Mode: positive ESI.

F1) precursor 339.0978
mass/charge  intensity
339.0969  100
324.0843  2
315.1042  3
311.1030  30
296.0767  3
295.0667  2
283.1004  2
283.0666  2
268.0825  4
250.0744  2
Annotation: Ion formula probably C18H15N2O5+. This scan alone may not settle the call. Estimated probability 0.85. It comes off at 4.5 min.
Candidates for C18H16N2O6 [M+H-H2O]+, with the chance of each: 0.23 minocromil, CCCc1c2nc(C(=O)O)cc(NC)c2cc2c(=O)cc(C(=O)O)oc12; 0.77 none of these
Fragment ions: 268.0825 C15H12N2O3+•; 296.0767 C16H12N2O4+•; 311.1030 C17H15N2O4+ (CO lost); 339.0969 precursor

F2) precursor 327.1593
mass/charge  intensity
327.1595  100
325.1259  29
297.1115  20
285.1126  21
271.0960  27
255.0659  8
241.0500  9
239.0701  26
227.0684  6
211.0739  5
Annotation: Ion C20H23O4+, likely [M+H]+ of C20H22O4; structure open. Estimated probability 0.97. It comes off at 4.7 min.
Candidates for C20H22O4 [M+H]+, with the chance of each: 0.29 Dentatin, C=CC(C)(C)c1c2c(c(OC)c3ccc(=O)oc13)C=CC(C)(C)O2; 0.17 C=CC(C)(C)c1c(OC)c2c(c3ccc(=O)oc13)OC(C)(C)C=C2; 0.54 none of these
Fragment ions: 211.0739 C14H11O2+; 227.0684 C14H11O3+; 239.0701 C15H11O3+ (C5H12O lost); 241.0500 C14H9O4+ (C6H14 lost); 255.0659 C15H11O4+ (C5H12 lost); 271.0960 C16H15O4+ (C4H8 lost); 285.1126 C17H17O4+ (C3H6 lost); 297.1115 C18H17O4+ (C2H6 lost); 327.1595 precursor

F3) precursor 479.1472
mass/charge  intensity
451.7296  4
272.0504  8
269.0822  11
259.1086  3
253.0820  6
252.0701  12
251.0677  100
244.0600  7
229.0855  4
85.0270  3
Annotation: Composition C28H24NaO6+; not identified further. This scan alone may not settle the call. Estimated probability 0.97. It comes off at 4.7 min.
Fragment ions: 229.0855 C14H13O3+; 253.0820 C14H14NaO3+

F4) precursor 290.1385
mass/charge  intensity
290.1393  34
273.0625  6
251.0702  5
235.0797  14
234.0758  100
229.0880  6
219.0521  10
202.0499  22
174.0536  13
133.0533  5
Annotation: Ion C16H20NO4+, likely [M+H]+ of C16H19NO4; structure open. Estimated probability 0.87. It comes off at 4.7 min.
Fragment ions: 174.0536 C10H8NO2+; 202.0499 C11H8NO3+ (C5H12O lost); 234.0758 C12H12NO4+ (C4H8 lost); 290.1393 precursor

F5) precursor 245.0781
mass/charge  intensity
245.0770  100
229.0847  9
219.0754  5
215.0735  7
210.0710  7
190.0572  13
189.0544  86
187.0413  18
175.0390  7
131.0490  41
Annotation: Ion C12H14NaO4+, likely [M+Na]+ of C12H14O4; structure open. This scan alone may not settle the call. Estimated probability 0.81. It comes off at 5.0 min.
Fragment ions: 131.0490 C9H7O+; 175.0390 C10H7O3+ (C2H7NaO lost); 189.0544 C11H9O3+ (CH5NaO lost); 245.0770 precursor

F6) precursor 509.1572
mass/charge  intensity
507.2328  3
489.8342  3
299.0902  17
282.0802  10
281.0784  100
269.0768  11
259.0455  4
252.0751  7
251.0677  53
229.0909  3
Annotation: Ion C29H26NaO7+, likely [M+Na]+ of C29H26O7; structure open. This scan alone may not settle the call. Estimated probability 0.76. It comes off at 4.9 min.
Fragment ions: 269.0768 C14H14NaO4+; 299.0902 C17H15O5+

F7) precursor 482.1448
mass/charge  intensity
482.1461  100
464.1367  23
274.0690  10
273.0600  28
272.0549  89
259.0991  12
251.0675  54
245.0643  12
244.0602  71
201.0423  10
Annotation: Ion C25H24NO9+, likely [M+H]+ of C25H23NO9; structure open. This scan alone may not settle the call. Estimated probability 0.90. It comes off at 5.0 min.
Fragment ions: 201.0423 C11H7NO3+•; 244.0602 C13H10NO4+; 251.0675 C16H11O3+; 259.0991 C18H13NO+•; 272.0549 C14H10NO5+; 274.0690 C14H12NO5+; 482.1461 precursor

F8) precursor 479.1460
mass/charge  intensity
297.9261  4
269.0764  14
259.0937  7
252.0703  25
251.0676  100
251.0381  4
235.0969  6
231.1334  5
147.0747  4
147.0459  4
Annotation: Composition C28H24NaO6+; not identified further. This scan alone may not settle the call. Estimated probability 0.97. It comes off at 4.1 min.
Fragment ions: 235.0969 C13H15O4+; 269.0764 C14H14NaO4+

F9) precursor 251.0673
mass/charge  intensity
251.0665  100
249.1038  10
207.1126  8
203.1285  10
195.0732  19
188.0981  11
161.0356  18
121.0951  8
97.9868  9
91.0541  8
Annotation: Ion formula probably C14H12NaO3+. It comes off at 4.6 min.

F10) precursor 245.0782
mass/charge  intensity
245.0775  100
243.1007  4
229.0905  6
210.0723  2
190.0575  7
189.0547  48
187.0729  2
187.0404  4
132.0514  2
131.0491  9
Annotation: Ion C12H14NaO4+, likely [M+Na]+ of C12H14O4; structure open. This scan alone may not settle the call. Estimated probability 0.81. It comes off at 5.0 min.
Fragment ions: 131.0491 C9H7O+; 187.0729 C10H12NaO2+ (C2H2O2 lost); 189.0547 C11H9O3+ (CH5NaO lost); 245.0775 precursor

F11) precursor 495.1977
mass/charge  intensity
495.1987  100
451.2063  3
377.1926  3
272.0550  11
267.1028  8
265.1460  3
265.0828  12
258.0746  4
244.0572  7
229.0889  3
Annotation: Ion formula probably C26H32NaO8+. This scan alone may not settle the call. It comes off at 4.6 min.

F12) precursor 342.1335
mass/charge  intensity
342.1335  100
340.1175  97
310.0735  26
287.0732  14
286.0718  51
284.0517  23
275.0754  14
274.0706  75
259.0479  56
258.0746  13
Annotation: Ion formula probably C19H20NO5+. It comes off at 5.1 min.

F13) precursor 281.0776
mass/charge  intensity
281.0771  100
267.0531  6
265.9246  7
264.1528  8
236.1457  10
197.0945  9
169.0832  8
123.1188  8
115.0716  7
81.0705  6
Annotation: Ion formula probably C15H14NaO4+. This scan alone may not settle the call. It comes off at 4.5 min.

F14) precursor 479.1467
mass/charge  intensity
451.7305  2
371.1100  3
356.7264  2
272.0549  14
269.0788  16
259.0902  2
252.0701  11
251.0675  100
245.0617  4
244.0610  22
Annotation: Composition C28H24NaO6+; not identified further. This scan alone may not settle the call. Estimated probability 0.97. It comes off at 4.7 min.

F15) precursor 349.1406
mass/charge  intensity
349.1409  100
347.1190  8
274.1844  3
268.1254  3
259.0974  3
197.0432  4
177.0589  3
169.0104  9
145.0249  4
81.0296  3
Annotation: Composition C20H22NaO4+; not identified further. This ion alone may not settle the call. It comes off at 4.2 min.

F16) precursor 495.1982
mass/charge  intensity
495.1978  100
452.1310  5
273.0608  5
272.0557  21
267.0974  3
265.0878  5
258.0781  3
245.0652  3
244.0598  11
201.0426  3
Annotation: Ion formula probably C26H32NaO8+. This scan alone may not settle the call. It comes off at 4.6 min.

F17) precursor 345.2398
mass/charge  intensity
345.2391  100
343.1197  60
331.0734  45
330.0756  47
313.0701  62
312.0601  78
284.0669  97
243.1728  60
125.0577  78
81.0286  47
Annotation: Ion formula probably C20H34NaO3+. This scan alone may not settle the call. It comes off at 5.0 min.

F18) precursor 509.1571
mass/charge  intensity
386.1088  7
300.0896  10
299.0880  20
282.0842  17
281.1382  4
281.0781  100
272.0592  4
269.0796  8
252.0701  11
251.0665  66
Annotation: Ion C29H26NaO7+, likely [M+Na]+ of C29H26O7; structure open. This scan alone may not settle the call. Estimated probability 0.74. It comes off at 4.9 min.
Fragment ions: 251.0665 C14H12NaO3+; 269.0796 C16H13O4+

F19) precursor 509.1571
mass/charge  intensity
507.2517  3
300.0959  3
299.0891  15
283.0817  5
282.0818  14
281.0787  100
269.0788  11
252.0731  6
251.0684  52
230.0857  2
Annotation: Ion C29H26NaO7+, likely [M+Na]+ of C29H26O7; structure open. This scan alone may not settle the call. Estimated probability 0.77. It comes off at 5.0 min.

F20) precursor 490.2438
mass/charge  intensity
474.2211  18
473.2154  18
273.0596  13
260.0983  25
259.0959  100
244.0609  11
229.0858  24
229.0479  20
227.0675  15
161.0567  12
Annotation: Ion C26H36NO8+, likely [M+NH4]+ of C26H32O8; structure open. This scan alone may not settle the call. Estimated probability 0.78. It comes off at 4.6 min.
Candidates for C26H32O8 [M+NH4]+, with the chance of each: 0.31 CC1(C)OC2CC(=O)OCC23C1CC(O)C1(C)C3CCC2(C)C(c3ccoc3)OC(=O)C3OC321; 0.09 Isoobacunoic acid, CC1(C)OC(CC(=O)O)C2(C)C1CC(=O)C1(C)C2CCC2(C)C(c3ccoc3)OC(=O)C3OC321; 0.60 none of these
Fragment ions: 229.0479 C13H9O4+; 229.0858 C14H13O3+; 244.0609 C13H10NO4+; 259.0959 C15H15O4+; 273.0596 C11H13O8+; 473.2154 C26H33O8+ (NH3 lost); 474.2211 C26H34O8+•

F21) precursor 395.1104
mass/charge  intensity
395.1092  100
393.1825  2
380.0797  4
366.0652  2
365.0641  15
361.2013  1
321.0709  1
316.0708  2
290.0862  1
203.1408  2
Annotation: Ion C20H20NaO7+, likely [M+Na]+ of C20H20O7; structure open. Estimated probability 0.85. It comes off at 4.9 min.
Fragment ions: 321.0709 C17H14NaO5+ (C3H6O2 lost); 365.0641 C18H14NaO7+ (C2H6 lost); 395.1092 precursor

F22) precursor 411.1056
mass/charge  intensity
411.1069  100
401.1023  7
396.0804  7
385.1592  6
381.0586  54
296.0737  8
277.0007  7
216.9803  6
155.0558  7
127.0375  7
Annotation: Unknown. It comes off at 4.6 min.

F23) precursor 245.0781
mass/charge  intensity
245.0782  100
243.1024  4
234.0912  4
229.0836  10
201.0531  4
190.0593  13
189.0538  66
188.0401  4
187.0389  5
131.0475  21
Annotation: Ion C12H14NaO4+, likely [M+Na]+ of C12H14O4; structure open. This scan alone may not settle the call. Estimated probability 0.81. It comes off at 5.0 min.
Fragment ions: 131.0475 C9H7O+; 189.0538 C11H9O3+ (CH5NaO lost); 245.0782 precursor

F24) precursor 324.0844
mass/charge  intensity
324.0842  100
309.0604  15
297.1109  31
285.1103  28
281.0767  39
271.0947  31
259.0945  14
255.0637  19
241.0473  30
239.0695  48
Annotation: Ion C16H15NNaO5+, likely [M+Na]+ of C16H15NO5; structure open. Estimated probability 0.72. It comes off at 4.3 min.
Fragment ions: 239.0695 C15H11O3+ (CH4NNaO2 lost); 255.0637 C15H11O4+ (CH4NNaO lost); 259.0945 C15H15O4+ (CNNaO lost); 271.0947 C16H15O4+ (NNaO lost); 281.0767 C15H14NaO4+ (HNCO lost); 309.0604 C15H12NNaO5+•; 324.0842 precursor

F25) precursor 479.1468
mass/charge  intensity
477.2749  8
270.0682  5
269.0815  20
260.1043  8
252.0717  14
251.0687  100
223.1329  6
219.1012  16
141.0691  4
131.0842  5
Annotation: Composition C28H24NaO6+; not identified further. This scan alone may not settle the call. Estimated probability 0.96. It comes off at 4.1 min.
Fragment ions: 131.0842 C10H11+; 141.0691 C11H9+; 219.1012 C13H15O3+; 251.0687 C16H11O3+; 269.0815 C16H13O4+

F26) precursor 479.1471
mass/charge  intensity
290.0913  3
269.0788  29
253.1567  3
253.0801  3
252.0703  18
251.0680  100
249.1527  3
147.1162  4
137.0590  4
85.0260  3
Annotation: Composition C28H24NaO6+; not identified further. This scan alone may not settle the call. Estimated probability 0.95. It comes off at 4.0 min.
Fragment ions: 137.0590 C8H9O2+; 147.1162 C11H15+

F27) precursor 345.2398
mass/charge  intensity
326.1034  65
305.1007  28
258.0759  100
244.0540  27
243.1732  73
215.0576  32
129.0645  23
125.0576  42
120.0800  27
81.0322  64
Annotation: Fragments with one fitting formula: 120.0800 C8H10N+. Possible markers: 120.0800 (phenylalanine immonium). It comes off at 4.7 min.

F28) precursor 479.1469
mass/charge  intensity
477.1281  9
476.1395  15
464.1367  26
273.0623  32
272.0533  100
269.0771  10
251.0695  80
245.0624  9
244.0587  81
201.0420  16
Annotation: Composition C28H24NaO6+; not identified further. Some main peaks are unassigned, so the spectrum may be mixed. It comes off at 5.0 min.

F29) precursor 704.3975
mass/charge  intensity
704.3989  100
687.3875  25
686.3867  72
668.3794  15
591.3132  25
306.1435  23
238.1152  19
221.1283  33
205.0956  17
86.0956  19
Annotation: Ion C34H54N7O9+, likely [M+H]+ of C34H53N7O9; structure open. Class: Carboxylic acids and derivatives. Estimated probability 0.86. It comes off at 4.4 min.
Fragment ions: 86.0956 C5H12N+; 205.0956 C11H13N2O2+; 221.1283 C12H17N2O2+; 686.3867 C34H52N7O8+ (H2O lost); 704.3989 precursor

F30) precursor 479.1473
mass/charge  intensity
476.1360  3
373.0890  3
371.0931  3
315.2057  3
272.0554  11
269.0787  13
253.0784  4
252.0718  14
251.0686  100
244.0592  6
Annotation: Composition C28H24NaO6+; not identified further. This scan alone may not settle the call. Estimated probability 0.91. It comes off at 5.1 min.

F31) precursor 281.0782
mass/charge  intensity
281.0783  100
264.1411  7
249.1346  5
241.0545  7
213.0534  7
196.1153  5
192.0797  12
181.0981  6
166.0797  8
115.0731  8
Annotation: Ion formula probably C15H14NaO4+. This scan alone may not settle the call. It comes off at 4.6 min.

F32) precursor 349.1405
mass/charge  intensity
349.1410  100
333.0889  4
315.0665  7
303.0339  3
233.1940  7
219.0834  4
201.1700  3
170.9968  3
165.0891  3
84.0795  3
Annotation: Fragments with one fitting formula: 84.0795 C5H10N+. Possible markers: 84.0795 (lysine or pipecolate immonium). It comes off at 4.3 min.

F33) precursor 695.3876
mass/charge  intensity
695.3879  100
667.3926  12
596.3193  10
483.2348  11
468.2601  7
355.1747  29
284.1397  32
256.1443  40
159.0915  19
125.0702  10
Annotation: Losses from the precursor: CO to 667.3926. It comes off at 4.4 min.

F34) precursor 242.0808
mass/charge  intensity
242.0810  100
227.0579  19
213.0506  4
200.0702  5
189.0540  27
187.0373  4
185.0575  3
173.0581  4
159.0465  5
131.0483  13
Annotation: Ion C14H12NO3+, likely [M+H]+ of C14H11NO3; structure open. Estimated probability 0.77. It comes off at 4.2 min.
Fragment ions: 131.0483 C9H7O+; 173.0581 C11H9O2+ (C3H3NO lost); 187.0373 C11H7O3+ (C3H5N lost); 189.0540 C11H9O3+ (C3H3N lost); 200.0702 C12H10NO2+ (C2H2O lost); 227.0579 C13H9NO3+•; 242.0810 precursor

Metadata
Source: Citrus sinensis
Instrument: maXis 4G
Preparation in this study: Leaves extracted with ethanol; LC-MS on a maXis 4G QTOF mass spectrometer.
Method: maXis 4G LC-MS
Extract: ethanol
Material: leaf
Title: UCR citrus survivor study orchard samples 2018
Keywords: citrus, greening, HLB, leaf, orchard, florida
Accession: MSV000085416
